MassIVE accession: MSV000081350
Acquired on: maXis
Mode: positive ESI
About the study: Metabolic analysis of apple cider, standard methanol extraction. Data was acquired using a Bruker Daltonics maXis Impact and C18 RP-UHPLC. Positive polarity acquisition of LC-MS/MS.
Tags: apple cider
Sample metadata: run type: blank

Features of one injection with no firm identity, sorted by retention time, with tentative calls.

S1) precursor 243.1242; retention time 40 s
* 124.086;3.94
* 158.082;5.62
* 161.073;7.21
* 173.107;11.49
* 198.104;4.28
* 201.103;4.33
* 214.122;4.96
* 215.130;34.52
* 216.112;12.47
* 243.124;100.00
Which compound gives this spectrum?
Neutral losses: HCN to 216.112, CO to 215.130, CH3NO to 198.104. Ranked ion formulas (unconfirmed): C13H15N4O+ (74% of fragment height). The first would be C13H14N4O as [M+H]+. Under C13H15N4O+: main product ions: 216.112 C12H14N3O+, 215.130 C12H15N4+, 201.103 C12H13N2O+, 198.104 C12H12N3+, 173.107 C11H13N2+, 124.086 C6H10N3+.

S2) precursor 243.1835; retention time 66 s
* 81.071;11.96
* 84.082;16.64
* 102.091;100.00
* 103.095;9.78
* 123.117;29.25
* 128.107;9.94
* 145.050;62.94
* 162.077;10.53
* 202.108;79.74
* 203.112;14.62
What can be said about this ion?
Small ions: 84.082 C5H10N+. Often a marker: 84.082 (lysine or pipecolate immonium); isomers are possible.

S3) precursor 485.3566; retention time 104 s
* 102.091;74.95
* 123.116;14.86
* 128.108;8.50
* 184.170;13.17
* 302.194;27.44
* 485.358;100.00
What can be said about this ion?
[M+H]+ of C26H48N2O6, probably CC1(C)CC(OC(=O)CCC(=O)OC2CC(C)(C)N(CCO)C(C)(C)C2)CC(C)(C)N1CCO. Class: Piperidines. (p = 0.72).
Chance of each structure for C26H48N2O6 [M+H]+: CC1(C)CC(OC(=O)CCC(=O)OC2CC(C)(C)N(CCO)C(C)(C)C2)CC(C)(C)N1CCO, p=0.72 | CCON1C(C)(C)CC(OC(=O)CCC(=O)OC2CC(C)(C)N(OCC)C(C)(C)C2)CC1(C)C, p=0.04 | other, p=0.24
Fragment ions: m/z 102.091 C5H12NO+ | m/z 128.108 C7H14NO+ | m/z 184.170 C11H22NO+ (piece *C1CC(C)(C)N(CCO)C(C)(C)C1) | m/z 302.194 C15H28NO5+ (piece *OC(=O)CCC(=O)OC1CC(C)(C)N(CCO)C(C)(C)C1) | m/z 485.358 precursor

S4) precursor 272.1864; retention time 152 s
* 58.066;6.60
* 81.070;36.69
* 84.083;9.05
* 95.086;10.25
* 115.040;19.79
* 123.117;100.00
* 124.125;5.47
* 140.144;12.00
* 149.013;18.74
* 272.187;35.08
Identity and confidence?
Tentatively COC(=O)CCC(=O)OC1CC(C)(C)NC(C)(C)C1 or a related isomer (C14H25NO4, [M+H]+). (p = 0.51).
Chance of each structure for C14H25NO4 [M+H]+: COC(=O)CCC(=O)OC1CC(C)(C)NC(C)(C)C1, p=0.38 | CC1(C)CC(OC(=O)CCCC(=O)O)CC(C)(C)N1, p=0.37 | other, p=0.25
Fragment ions: m/z 81.070 C6H9+ | m/z 95.086 C7H11+ | m/z 115.040 C5H7O3+ | m/z 140.144 C9H18N+ | m/z 272.187 precursor

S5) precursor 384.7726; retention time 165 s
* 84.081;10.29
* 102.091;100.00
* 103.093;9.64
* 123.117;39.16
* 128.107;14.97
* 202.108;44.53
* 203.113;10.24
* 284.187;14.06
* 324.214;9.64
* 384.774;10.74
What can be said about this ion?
Small ions: 84.081 C5H10N+.

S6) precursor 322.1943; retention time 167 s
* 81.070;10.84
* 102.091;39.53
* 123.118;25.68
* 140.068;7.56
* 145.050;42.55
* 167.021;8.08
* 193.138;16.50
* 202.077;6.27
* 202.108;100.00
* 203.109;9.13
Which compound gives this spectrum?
Small ions: 81.070 C6H9+.

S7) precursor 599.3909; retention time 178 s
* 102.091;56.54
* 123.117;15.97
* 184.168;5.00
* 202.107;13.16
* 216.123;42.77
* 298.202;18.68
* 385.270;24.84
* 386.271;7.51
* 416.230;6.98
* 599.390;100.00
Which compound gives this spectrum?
No annotation.

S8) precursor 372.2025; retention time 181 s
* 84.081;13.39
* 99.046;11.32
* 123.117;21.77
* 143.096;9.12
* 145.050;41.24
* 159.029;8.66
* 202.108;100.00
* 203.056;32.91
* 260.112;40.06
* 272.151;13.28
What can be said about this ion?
Ranked ion formulas (unconfirmed): C18H30NO7+ (75% of fragment height). Under C18H30NO7+: peaks explained: 272.151 C13H22NO5+, 260.112 C11H18NO6+, 203.056 C8H11O6+, 202.108 C9H16NO4+, 159.029 C6H7O5+, 145.050 C6H9O4+.

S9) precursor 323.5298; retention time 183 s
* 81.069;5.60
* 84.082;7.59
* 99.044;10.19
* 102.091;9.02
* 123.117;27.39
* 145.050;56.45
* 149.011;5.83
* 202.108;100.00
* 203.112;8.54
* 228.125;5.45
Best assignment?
Small ions: 84.082 C5H10N+.

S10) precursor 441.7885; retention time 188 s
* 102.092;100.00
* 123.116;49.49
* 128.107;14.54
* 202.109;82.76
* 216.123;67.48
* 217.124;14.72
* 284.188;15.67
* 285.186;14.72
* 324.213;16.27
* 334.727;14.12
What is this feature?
Small ions: 102.092 C5H12NO+.

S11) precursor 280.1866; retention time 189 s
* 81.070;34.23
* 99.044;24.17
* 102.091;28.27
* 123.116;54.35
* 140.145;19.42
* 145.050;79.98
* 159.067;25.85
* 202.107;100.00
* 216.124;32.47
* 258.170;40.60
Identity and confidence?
Small ions: 81.070 C6H9+.

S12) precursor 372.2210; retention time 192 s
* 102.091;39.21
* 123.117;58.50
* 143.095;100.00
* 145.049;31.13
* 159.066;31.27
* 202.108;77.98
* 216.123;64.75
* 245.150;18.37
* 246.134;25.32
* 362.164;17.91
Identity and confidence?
Ranked ion formulas (unconfirmed): C19H34NO4S+ (83% of fragment height). The first would be C19H33NO4S as [M+H]+. Under C19H34NO4S+: main product ions: 216.123 C10H18NO4+, 202.108 C9H16NO4+, 159.066 C7H11O4+, 145.049 C6H9O4+, 102.091 C5H12NO+.

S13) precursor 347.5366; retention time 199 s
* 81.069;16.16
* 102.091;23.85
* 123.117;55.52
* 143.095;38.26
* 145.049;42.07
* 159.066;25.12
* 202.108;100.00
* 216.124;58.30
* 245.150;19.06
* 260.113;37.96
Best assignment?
Unknown.

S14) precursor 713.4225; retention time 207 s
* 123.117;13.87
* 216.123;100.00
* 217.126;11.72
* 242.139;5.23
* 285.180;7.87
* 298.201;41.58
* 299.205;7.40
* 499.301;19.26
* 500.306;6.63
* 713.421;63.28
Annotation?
No confident match or formula.

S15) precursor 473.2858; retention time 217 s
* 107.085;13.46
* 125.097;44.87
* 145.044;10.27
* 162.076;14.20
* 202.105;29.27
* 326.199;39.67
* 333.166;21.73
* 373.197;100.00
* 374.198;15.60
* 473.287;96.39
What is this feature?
Small ions: 125.097 C8H13O+, 107.085 C8H11+.

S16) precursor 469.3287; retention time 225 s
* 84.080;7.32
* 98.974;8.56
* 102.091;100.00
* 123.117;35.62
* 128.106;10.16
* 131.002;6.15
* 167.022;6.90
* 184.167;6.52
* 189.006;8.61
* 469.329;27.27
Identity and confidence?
Ion formula probably C25H45N2O6+. (p = 0.52).
Fragment ions: m/z 84.080 C5H10N+ | m/z 102.091 C5H12NO+ | m/z 128.106 C7H14NO+ | m/z 469.329 precursor

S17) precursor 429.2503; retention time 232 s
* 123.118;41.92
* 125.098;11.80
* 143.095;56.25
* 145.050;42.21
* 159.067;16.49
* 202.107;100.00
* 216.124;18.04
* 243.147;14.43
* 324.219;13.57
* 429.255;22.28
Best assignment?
Ranked ion formulas (unconfirmed): C23H33N4O4+ (85% of fragment height).

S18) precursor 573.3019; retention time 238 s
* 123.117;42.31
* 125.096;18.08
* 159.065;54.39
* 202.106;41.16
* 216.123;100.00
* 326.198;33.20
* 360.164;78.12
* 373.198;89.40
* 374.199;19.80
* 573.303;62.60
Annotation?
Not annotated.

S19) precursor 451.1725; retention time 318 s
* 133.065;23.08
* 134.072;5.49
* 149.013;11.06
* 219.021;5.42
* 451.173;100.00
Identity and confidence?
Ion formula probably C24H28NaO7+. Another ion of the same compound would help confirm this. (p = 0.82).
Fragment ions: m/z 133.065 C9H9O+ | m/z 451.173 precursor

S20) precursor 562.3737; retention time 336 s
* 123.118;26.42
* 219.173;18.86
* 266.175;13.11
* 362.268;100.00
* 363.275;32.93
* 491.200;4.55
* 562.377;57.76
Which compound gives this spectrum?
Ranked ion formulas (unconfirmed): C32H52NO7+ (93% of fragment height). Under C32H52NO7+: main product ions: 363.275 C19H39O6+, 362.268 C22H36NO3+, 266.175 C15H24NO3+, 219.173 C15H23O+.
